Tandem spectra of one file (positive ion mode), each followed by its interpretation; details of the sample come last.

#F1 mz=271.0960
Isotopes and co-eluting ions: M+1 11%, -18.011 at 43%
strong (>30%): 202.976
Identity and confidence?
Ion formula C16H15O4+; adduct and structure open. This scan alone may not settle the call. Some main peaks are unassigned, so the spectrum may be mixed. Eluted at 5265 s. Energy setting: 35.

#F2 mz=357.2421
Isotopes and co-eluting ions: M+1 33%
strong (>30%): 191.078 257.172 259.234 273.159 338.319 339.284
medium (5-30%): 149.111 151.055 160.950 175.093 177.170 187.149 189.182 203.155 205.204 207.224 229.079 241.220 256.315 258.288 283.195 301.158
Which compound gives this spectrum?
Best ion formula, uncertain: C23H33O3+. Some main peaks are unassigned, so the spectrum may be mixed. Eluted at 5270 s. Energy setting: 35.

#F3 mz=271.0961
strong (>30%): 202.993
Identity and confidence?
Ion formula C16H15O4+; adduct and structure open. This scan alone may not settle the call. Some main peaks are unassigned, so the spectrum may be mixed. The spectrum may be mixed. Eluted at 5267 s. Energy setting: 35.

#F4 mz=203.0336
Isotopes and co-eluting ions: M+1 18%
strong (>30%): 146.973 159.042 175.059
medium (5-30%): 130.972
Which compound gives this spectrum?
Likely inorganic or metal-containing ion. This scan alone may not settle the call. Estimated probability 0.78. Eluted at 5272 s. Energy setting: 35.

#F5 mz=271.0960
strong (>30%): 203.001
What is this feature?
Ion formula C16H15O4+; adduct and structure open. This scan alone may not settle the call. Some main peaks are unassigned, so the spectrum may be mixed. The spectrum may be mixed. Eluted at 5263 s. Energy setting: 35.

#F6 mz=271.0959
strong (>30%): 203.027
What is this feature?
Ion formula C16H15O4+; adduct and structure open. This scan alone may not settle the call. Some main peaks are unassigned, so the spectrum may be mixed. The spectrum may be mixed. Eluted at 5272 s. Energy setting: 35.

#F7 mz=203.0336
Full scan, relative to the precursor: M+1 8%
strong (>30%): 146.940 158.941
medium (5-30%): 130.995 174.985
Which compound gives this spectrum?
Likely inorganic or metal-containing ion. Estimated probability 0.65. Eluted at 5252 s. Energy setting: 35.

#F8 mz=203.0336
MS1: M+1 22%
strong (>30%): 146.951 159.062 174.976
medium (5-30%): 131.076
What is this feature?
Likely inorganic or metal-containing ion. This scan alone may not settle the call. Estimated probability 0.78. Eluted at 5274 s. Energy setting: 35.

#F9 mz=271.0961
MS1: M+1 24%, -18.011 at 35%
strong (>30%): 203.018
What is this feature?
Ion formula C16H15O4+; adduct and structure open. This scan alone may not settle the call. Some main peaks are unassigned, so the spectrum may be mixed. Eluted at 5261 s. Energy setting: 35.

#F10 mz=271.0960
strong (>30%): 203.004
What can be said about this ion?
Ion formula C16H15O4+; adduct and structure open. This scan alone may not settle the call. Some main peaks are unassigned, so the spectrum may be mixed. The spectrum may be mixed. Eluted at 5269 s. Energy setting: 35.

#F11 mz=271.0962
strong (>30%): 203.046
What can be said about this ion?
Ion formula C16H15O4+; adduct and structure open. This scan alone may not settle the call. Some main peaks are unassigned, so the spectrum may be mixed. The spectrum may be mixed. Eluted at 5271 s. Energy setting: 35.

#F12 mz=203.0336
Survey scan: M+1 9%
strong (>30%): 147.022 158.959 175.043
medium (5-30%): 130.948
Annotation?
Best ion formula, uncertain: C11H7O4+. This scan alone may not settle the call. Some main peaks are unassigned, so the spectrum may be mixed. Eluted at 5253 s. Energy setting: 35.

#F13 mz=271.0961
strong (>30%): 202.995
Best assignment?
Ion formula C16H15O4+; adduct and structure open. This scan alone may not settle the call. Some main peaks are unassigned, so the spectrum may be mixed. The spectrum may be mixed. Eluted at 5255 s. Energy setting: 35.

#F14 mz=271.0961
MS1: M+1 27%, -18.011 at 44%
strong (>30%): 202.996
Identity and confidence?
Ion formula C16H15O4+; adduct and structure open. This scan alone may not settle the call. Some main peaks are unassigned, so the spectrum may be mixed. Eluted at 5259 s. Energy setting: 35.

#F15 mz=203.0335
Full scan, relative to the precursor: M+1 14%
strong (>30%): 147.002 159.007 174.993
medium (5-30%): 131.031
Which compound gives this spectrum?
Best ion formula, uncertain: C11H7O4+. This scan alone may not settle the call. Estimated probability 0.88. Eluted at 5255 s. Energy setting: 35.
Possible structures for C11H6O4 [M+H]+ (probability): Bergaptol, O=c1ccc2c(O)c3ccoc3cc2o1 0.21; something else 0.79

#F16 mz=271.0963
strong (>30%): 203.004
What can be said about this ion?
Ion formula C16H15O4+; adduct and structure open. This scan alone may not settle the call. Some main peaks are unassigned, so the spectrum may be mixed. The spectrum may be mixed. Eluted at 5275 s. Energy setting: 35.

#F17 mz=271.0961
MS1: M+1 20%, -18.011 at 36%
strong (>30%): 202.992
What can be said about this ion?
Ion formula C16H15O4+; adduct and structure open. This scan alone may not settle the call. Some main peaks are unassigned, so the spectrum may be mixed. Eluted at 5253 s. Energy setting: 35.

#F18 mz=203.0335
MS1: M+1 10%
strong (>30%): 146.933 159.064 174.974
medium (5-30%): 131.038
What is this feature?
Best ion formula, uncertain: C11H7O4+. This scan alone may not settle the call. Some main peaks are unassigned, so the spectrum may be mixed. Eluted at 5250 s. Energy setting: 35.

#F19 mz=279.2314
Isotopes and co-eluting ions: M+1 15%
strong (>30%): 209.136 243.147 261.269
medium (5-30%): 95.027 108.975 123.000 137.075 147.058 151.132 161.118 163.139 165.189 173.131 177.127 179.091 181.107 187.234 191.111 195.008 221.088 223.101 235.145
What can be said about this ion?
Best ion formula, uncertain: C18H31O2+. This scan alone may not settle the call. Some main peaks are unassigned, so the spectrum may be mixed. Eluted at 5273 s. Energy setting: 35.

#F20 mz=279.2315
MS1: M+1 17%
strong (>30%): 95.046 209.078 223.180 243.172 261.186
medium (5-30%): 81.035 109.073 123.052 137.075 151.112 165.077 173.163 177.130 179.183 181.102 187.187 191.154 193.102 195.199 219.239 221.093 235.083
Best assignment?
Best ion formula, uncertain: C18H31O2+. Some main peaks are unassigned, so the spectrum may be mixed. Eluted at 5271 s. Energy setting: 35.

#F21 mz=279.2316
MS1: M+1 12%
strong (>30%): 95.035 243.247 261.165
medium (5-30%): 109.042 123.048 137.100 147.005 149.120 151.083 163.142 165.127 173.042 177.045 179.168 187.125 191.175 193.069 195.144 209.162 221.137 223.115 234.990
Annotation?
Best ion formula, uncertain: C18H31O2+. This scan alone may not settle the call. Some main peaks are unassigned, so the spectrum may be mixed. Eluted at 5274 s. Energy setting: 35.

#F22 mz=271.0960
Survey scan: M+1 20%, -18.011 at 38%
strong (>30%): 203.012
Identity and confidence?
Ion formula C16H15O4+; adduct and structure open. This scan alone may not settle the call. Some main peaks are unassigned, so the spectrum may be mixed. Eluted at 5257 s. Energy setting: 35.

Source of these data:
Listed for the study as a whole: Petroselinum crispum, blank sample
MS platform: LTQ-FT (Thermo Fisher Scientific)
Run details: cultivar: Paramount; treatment: cultivation shelf grown, 34S labeled; tissue: shoot; organism: Petroselinum crispum
Data set: LC-MS analysis of parsley
